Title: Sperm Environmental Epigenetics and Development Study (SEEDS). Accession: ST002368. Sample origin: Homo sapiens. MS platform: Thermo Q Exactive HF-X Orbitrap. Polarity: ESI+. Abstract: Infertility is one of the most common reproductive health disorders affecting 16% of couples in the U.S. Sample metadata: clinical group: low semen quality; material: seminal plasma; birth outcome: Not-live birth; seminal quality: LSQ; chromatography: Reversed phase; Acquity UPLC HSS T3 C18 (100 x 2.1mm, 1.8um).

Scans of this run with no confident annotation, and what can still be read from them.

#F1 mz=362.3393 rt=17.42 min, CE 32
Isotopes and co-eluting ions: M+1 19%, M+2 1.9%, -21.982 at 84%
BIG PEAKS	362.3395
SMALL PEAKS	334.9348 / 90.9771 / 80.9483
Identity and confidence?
Ion formula C22H45NNaO+; adduct and structure open. Another ion of the same compound would help confirm this.

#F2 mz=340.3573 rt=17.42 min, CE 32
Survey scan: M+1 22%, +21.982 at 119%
BIG PEAKS	340.3575 [C22H46NO+ (precursor)]
SMALL PEAKS	116.1072 [C6H14NO+] / 102.0914 [C5H12NO+] / 100.1118 [C6H14N+] / 97.1008 [C7H13+] / 88.0758 [C4H10NO+] / 85.1017 [C6H13+] / 85.0821 / 83.0858 [C6H11+] / 74.0601 [C3H8NO+] / 71.0856 [C5H11+] / 69.0698 [C5H9+] / 57.0702 [C4H9+]
Best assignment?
[M+H]+ of C22H45NO; a weak lead is Docosanamide, CCCCCCCCCCCCCCCCCCCCCC(N)=O or something close to it. Estimated probability 0.64.
Ranked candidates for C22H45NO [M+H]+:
- 0.64 Docosanamide, CCCCCCCCCCCCCCCCCCCCCC(N)=O
- 0.36 other

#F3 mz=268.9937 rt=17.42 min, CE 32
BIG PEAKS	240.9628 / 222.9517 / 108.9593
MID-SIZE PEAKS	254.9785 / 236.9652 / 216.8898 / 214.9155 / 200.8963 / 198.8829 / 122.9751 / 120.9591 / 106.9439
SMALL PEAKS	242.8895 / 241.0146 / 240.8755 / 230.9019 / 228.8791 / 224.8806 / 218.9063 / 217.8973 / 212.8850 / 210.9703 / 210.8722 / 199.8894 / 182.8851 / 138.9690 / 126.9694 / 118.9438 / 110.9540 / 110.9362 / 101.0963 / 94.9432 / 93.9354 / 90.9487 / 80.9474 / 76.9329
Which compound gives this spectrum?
Likely inorganic or metal-containing ion. Estimated probability 0.80.

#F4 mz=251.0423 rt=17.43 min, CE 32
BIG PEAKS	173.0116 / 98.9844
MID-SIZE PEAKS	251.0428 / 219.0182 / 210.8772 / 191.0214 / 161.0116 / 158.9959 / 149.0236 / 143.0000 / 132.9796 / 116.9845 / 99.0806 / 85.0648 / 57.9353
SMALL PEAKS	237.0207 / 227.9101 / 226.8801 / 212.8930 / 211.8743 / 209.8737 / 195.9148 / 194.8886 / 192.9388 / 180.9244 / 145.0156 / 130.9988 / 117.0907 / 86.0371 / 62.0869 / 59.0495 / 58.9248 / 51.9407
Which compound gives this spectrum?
Fragments with one fitting formula: 99.0806 C6H11O+, 85.0648 C5H9O+, 59.0495 C3H7O+. The spectrum may be mixed.

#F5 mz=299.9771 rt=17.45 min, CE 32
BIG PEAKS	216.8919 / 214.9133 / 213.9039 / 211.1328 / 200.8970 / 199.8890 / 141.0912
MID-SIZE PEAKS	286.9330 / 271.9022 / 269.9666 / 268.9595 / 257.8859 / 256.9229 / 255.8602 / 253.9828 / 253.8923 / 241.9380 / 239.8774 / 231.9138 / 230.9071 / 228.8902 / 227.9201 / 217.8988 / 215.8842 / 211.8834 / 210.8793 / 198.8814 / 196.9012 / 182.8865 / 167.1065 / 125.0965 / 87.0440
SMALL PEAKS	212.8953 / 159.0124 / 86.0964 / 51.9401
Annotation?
Likely inorganic or metal-containing ion. Estimated probability 0.80. The spectrum may be mixed.

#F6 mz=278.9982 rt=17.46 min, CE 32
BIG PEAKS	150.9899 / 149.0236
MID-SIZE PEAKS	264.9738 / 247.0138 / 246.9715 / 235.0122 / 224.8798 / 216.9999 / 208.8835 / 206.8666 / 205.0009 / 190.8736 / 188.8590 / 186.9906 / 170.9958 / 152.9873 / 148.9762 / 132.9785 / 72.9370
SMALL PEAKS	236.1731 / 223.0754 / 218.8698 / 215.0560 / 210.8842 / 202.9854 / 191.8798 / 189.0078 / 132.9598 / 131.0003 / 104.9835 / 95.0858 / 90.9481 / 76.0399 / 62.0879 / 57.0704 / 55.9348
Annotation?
Likely inorganic or metal-containing ion. Estimated probability 0.80. The spectrum may be mixed.

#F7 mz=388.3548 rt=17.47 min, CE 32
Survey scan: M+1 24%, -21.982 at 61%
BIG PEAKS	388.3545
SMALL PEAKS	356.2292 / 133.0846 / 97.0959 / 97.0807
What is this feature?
Ion formula C24H47NNaO+; adduct and structure open. Another ion of the same compound would help confirm this.

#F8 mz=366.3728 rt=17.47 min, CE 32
BIG PEAKS	366.3735 [C24H48NO+ (precursor)]
MID-SIZE PEAKS	349.3467 [C24H45O+ (loss of NH3)] / 331.3344 / 149.1325 [C11H17+] / 135.1171 [C10H15+] / 121.1013 [C9H13+] / 114.0912 [C6H12NO+] / 111.1169 [C8H15+] / 109.1011 [C8H13+] / 100.0758 [C5H10NO+] / 97.1013 [C7H13+] / 95.0856 [C7H11+] / 83.0856 [C6H11+] / 81.0700 [C6H9+] / 71.0857 [C5H11+] / 69.0700 [C5H9+] / 57.0702 [C4H9+]
SMALL PEAKS	337.9328 / 219.8679 / 177.1631 [C13H21+ (loss of C11H27NO)] / 170.1546 [C10H20NO+ (loss of C14H28)] / 163.1485 [C12H19+] / 153.1266 [C10H17O+] / 142.1222 [C8H16NO+] / 139.1119 [C9H15O+] / 128.1070 [C7H14NO+] / 125.1326 [C9H17+] / 125.0964 [C8H13O+] / 123.1168 [C9H15+] / 111.0806 [C7H11O+] / 107.0852 [C8H11+] / 97.0649 [C6H9O+] / 93.0697 [C7H9+] / 85.1012 [C6H13+] / 67.0545 [C5H7+] / 55.0545 [C4H7+]
Annotation?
Likely formula C24H47NO ([M+H]+, ion C24H48NO+). Likely class: Fatty Acyls. Estimated probability 0.95. The spectrum may be mixed.

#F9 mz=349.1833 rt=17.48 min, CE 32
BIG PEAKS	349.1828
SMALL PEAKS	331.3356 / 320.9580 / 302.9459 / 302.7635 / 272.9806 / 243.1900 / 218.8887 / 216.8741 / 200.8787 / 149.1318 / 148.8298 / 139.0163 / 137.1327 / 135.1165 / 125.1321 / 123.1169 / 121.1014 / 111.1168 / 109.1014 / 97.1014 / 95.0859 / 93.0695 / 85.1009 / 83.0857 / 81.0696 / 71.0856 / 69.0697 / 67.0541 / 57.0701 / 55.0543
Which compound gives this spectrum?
Fragments with one fitting formula: 137.1327 C10H17+, 135.1165 C10H15+, 125.1321 C9H17+, 123.1169 C9H15+, 121.1014 C9H13+, 111.1168 C8H15+, 109.1014 C8H13+, 97.1014 C7H13+, 95.0859 C7H11+, 93.0695 C7H9+, 85.1009 C6H13+, 83.0857 C6H11+, 81.0696 C6H9+, 71.0856 C5H11+, 69.0697 C5H9+, 67.0541 C5H7+, 57.0701 C4H9+, 55.0543 C4H7+. The spectrum may be mixed.

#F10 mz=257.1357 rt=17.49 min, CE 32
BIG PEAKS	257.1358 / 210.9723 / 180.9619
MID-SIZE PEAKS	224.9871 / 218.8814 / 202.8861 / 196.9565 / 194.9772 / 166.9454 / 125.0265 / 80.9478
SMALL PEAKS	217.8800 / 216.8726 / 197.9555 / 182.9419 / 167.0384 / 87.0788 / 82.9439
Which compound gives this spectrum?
Likely inorganic or metal-containing ion. Estimated probability 0.80. The spectrum may be mixed.

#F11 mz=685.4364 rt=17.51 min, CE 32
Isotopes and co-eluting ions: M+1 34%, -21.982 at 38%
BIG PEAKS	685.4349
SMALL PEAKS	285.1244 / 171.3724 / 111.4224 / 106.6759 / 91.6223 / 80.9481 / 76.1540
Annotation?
Ion formula C42H63NaO4P+; adduct and structure open. Another ion of the same compound would help confirm this.

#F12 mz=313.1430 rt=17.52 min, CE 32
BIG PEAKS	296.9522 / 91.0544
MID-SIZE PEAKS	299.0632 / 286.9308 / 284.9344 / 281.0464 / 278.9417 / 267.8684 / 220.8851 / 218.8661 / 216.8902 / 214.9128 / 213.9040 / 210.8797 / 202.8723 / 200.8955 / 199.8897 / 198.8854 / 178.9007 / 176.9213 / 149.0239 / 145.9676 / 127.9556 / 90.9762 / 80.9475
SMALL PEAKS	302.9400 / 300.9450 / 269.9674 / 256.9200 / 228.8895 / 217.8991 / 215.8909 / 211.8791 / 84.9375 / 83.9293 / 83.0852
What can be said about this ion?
Fragments with one fitting formula: 91.0544 C7H7+, 83.0852 C6H11+. Possible markers: 91.0544 (benzyl or tropylium). The spectrum may be mixed.

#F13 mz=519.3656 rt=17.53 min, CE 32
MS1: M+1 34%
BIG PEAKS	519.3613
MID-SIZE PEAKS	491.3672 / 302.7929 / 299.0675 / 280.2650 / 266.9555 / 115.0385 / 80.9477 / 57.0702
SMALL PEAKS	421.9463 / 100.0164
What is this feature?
Fragments with one fitting formula: 115.0385 C5H7O3+, 57.0702 C4H9+.

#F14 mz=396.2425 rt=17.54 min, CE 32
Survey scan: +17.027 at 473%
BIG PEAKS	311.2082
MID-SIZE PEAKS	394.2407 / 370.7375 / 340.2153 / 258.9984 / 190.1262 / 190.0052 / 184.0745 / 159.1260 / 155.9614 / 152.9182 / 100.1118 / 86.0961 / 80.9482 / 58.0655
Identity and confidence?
Fragments with one fitting formula: 100.1118 C6H14N+, 86.0961 C5H12N+, 58.0655 C3H8N+.

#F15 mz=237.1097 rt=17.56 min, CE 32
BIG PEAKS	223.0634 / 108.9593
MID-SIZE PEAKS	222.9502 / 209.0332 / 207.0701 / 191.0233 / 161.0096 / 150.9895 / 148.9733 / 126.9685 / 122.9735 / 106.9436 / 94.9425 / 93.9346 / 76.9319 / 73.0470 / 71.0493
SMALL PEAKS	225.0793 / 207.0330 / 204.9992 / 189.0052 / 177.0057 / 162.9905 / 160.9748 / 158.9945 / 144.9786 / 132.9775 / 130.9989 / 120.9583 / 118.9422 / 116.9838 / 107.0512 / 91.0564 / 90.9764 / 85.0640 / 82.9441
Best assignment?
Likely siloxane background ion. A better scan would help confirm this. Estimated probability 0.93. The spectrum may be mixed.
